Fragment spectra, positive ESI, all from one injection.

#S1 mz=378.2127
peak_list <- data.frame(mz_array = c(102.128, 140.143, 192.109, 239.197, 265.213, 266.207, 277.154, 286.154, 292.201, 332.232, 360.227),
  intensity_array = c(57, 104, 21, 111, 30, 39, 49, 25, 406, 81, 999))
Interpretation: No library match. No formula scored well. Low-mass fragments fit 140.143 C9H18N+, 102.128 C6H16N+. RT = 6.3 min

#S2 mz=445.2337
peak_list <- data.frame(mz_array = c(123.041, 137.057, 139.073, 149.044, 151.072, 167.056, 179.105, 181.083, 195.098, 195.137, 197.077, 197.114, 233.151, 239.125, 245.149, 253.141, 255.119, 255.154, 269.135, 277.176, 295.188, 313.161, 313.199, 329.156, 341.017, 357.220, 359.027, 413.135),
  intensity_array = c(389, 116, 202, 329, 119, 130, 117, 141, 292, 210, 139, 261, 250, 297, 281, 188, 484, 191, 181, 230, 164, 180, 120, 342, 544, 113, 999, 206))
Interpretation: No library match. No formula scored well. RT = 6.4 min

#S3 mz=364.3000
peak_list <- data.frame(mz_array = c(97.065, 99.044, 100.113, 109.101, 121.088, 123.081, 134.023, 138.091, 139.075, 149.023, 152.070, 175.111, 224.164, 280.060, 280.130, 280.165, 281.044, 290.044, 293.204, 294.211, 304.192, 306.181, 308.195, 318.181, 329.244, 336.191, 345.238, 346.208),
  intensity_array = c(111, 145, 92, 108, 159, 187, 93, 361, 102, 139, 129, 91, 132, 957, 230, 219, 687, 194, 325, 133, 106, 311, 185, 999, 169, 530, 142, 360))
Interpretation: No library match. No formula scored well. Low-mass fragments fit 123.081 C8H11O+, 109.101 C8H13+, 100.113 C6H14N+, 99.044 C5H7O2+, 97.065 C6H9O+. RT = 7.0 min

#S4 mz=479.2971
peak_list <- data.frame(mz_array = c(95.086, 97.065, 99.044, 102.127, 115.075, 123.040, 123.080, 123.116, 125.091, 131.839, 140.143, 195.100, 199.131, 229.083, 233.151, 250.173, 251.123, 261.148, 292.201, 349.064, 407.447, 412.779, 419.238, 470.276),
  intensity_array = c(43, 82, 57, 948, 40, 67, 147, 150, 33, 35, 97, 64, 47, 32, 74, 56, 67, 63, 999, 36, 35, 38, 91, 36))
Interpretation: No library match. No formula scored well. Low-mass fragments fit 140.143 C9H18N+, 123.116 C9H15+, 102.127 C6H16N+. RT = 6.3 min

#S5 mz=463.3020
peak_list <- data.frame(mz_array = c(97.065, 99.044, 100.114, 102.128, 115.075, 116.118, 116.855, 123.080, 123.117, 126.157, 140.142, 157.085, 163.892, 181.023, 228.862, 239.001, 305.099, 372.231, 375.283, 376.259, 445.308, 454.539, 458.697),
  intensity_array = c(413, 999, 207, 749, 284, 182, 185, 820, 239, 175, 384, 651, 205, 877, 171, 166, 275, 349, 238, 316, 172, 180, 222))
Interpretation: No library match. No formula scored well. Low-mass fragments fit 140.142 C9H18N+, 123.117 C9H15+, 116.118 C5H14N3+, 102.128 C6H16N+. RT = 6.2 min

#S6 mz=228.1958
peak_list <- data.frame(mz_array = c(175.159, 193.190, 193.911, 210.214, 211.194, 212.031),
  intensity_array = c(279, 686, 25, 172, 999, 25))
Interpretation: The ion is C13H26NO2+. This scan alone may not settle the call. Much of the strong signal is not assigned to this ion. RT = 6.3 min

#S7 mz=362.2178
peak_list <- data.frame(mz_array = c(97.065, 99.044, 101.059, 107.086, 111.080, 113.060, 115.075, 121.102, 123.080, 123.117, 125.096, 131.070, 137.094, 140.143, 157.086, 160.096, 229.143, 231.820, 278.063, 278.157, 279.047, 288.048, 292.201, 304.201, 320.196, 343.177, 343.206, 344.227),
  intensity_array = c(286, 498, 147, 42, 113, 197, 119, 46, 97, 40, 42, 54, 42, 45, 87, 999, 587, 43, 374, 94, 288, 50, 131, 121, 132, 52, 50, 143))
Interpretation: The ion is C17H32NO7+. This scan alone may not settle the call. Estimated probability 0.95. RT = 6.4 min.
Assigned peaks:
278.157 C12H24NO6+ (loss of C5H8O)
229.143 C12H21O4+
160.096 C7H14NO3+
157.086 C8H13O3+
131.070 C6H11O3+
125.096 C8H13O+
123.117 C9H15+
123.080 C8H11O+
121.102 C9H13+
115.075 C6H11O2+
113.060 C6H9O2+
111.080 C7H11O+
101.059 C5H9O2+
99.044 C5H7O2+
97.065 C6H9O+

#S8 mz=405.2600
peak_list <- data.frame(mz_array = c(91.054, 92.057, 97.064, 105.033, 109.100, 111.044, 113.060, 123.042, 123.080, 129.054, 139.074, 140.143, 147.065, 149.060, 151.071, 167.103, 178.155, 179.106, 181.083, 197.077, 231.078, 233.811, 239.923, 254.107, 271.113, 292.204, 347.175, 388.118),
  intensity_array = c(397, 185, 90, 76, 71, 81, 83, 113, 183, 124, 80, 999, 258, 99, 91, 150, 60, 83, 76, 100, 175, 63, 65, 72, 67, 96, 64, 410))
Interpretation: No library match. No formula scored well. Low-mass fragments fit 140.143 C9H18N+, 109.100 C8H13+, 91.054 C7H7+. Commonly read as 91.054 (benzyl or tropylium), though other structures fit. RT = 5.8 min

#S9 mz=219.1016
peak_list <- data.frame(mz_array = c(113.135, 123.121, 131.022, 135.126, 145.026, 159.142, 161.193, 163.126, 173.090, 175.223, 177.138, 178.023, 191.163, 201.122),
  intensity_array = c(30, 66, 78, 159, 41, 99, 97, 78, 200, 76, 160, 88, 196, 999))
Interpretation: The ion is C13H15O3+. This scan alone may not settle the call. Much of the strong signal is not assigned to this ion. RT = 6.7 min

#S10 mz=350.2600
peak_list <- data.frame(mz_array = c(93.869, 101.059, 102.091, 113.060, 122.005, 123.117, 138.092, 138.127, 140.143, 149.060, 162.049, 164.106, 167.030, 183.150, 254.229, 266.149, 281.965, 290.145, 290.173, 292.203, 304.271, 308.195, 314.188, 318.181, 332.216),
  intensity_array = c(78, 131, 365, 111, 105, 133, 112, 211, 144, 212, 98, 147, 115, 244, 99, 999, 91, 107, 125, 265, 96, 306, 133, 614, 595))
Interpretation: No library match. No formula scored well. Low-mass fragments fit 140.143 C9H18N+, 138.127 C9H16N+, 138.092 C8H12NO+, 123.117 C9H15+, 113.060 C6H9O2+. RT = 5.8 min

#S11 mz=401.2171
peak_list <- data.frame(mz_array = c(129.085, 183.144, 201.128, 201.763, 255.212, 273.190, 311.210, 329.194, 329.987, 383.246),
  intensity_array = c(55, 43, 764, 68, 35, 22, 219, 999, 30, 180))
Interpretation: [M+H]+ of C20H32O8, probably (AA-BD)2 cylic, O=C1CCCCC(=O)OCCCCOC(=O)CCCCC(=O)OCCCCO1. This scan alone may not settle the call. Estimated probability 0.72. RT = 7.1 min.
Assigned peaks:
329.194 C17H29O6+ (loss of C3H4O2)
201.128 C14H17O+
Chance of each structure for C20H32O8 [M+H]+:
(AA-BD)2 cylic, O=C1CCCCC(=O)OCCCCOC(=O)CCCCC(=O)OCCCCO1, p=0.72
none of these, p=0.28

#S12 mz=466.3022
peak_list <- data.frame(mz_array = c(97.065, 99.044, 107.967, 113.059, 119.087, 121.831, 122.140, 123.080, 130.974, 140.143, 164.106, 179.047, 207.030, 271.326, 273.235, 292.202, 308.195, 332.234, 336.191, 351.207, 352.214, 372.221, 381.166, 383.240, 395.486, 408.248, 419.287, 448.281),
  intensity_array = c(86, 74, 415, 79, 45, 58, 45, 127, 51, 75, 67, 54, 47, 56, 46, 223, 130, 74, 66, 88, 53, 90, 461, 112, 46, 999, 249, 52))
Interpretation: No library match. No formula scored well. Low-mass fragments fit 140.143 C9H18N+, 99.044 C5H7O2+, 97.065 C6H9O+. RT = 6.6 min

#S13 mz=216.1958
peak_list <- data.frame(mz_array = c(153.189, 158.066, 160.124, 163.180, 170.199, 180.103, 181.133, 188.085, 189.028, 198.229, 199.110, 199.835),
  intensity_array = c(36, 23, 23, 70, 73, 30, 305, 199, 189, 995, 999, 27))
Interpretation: Tentative composition C12H26NO2+. Much of the strong signal is not assigned to this ion. RT = 5.7 min

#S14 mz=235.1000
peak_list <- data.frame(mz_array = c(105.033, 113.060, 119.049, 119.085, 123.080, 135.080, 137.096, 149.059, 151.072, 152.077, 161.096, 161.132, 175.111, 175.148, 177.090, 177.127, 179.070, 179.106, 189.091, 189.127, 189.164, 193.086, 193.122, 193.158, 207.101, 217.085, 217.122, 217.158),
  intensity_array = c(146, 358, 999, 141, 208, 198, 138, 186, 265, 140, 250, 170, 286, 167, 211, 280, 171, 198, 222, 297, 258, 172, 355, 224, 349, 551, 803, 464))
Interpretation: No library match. No formula scored well. Low-mass fragments fit 161.132 C12H17+, 119.085 C9H11+. RT = 6.0 min

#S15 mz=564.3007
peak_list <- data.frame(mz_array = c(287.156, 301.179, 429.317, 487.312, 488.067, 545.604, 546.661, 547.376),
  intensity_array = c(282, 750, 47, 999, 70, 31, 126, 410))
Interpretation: The ion is C26H46NO12+. This scan alone may not settle the call. Estimated probability 0.93. RT = 8.0 min.
Assigned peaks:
429.317 C24H45O6+
301.179 C19H25O3+

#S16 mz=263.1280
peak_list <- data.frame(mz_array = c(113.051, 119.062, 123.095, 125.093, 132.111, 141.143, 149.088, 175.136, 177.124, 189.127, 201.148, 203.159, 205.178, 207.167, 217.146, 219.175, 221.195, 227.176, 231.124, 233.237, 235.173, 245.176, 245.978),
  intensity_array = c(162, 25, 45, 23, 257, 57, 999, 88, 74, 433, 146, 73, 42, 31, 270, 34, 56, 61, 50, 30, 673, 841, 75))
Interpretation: The ion is C15H19O4+. This scan alone may not settle the call. Much of the strong signal is not assigned to this ion. RT = 6.9 min

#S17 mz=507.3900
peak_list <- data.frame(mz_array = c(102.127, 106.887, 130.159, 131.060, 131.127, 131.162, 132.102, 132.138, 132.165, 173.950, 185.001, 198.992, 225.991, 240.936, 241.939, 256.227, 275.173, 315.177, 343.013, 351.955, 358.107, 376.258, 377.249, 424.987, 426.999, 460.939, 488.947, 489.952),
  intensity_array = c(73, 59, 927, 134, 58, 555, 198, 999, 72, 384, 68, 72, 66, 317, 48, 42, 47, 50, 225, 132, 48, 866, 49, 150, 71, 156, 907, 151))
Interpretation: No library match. No formula scored well. Low-mass fragments fit 132.138 C7H18NO+, 130.159 C8H20N+, 102.127 C6H16N+. RT = 7.8 min

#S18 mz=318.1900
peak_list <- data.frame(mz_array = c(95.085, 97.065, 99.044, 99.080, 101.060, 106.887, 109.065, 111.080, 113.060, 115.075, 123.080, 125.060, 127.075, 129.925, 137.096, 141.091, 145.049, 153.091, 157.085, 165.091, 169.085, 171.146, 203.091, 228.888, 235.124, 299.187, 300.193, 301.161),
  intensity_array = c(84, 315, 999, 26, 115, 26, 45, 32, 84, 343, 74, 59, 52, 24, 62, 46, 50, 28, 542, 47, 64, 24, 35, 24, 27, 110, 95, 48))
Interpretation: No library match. Ranked ion formulas (unconfirmed): C15H28NO6+ (88% of fragment height). Under C15H28NO6+: peaks explained: 169.085 C9H13O3+, 165.091 C10H13O2+, 157.085 C8H13O3+, 145.049 C6H9O4+, 141.091 C8H13O2+, 137.096 C9H13O+, 127.075 C7H11O2+, 125.060 C7H9O2+, 123.080 C8H11O+, 115.075 C6H11O2+, 113.060 C6H9O2+, 109.065 C7H9O+, 101.060 C5H9O2+, 99.044 C5H7O2+, 97.065 C6H9O+, 95.085 C7H11+. RT = 5.7 min

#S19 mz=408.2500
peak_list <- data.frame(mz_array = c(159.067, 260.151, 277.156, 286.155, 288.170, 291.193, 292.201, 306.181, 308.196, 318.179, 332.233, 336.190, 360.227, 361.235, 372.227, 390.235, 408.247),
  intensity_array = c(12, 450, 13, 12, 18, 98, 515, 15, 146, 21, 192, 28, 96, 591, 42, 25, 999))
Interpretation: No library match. Ranked ion formulas (unconfirmed): C21H34N3O5+ (96% of fragment height). RT = 6.7 min

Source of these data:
Organism: Homo sapiens
Instrument: LTQ Orbitrap Velos
Run details: treatment: icMERS-CoV infection; time: 0 h; material: primary lung fibroblasts; method: lipidomics LC-MS/MS, HSST3 column, positive mode
Study: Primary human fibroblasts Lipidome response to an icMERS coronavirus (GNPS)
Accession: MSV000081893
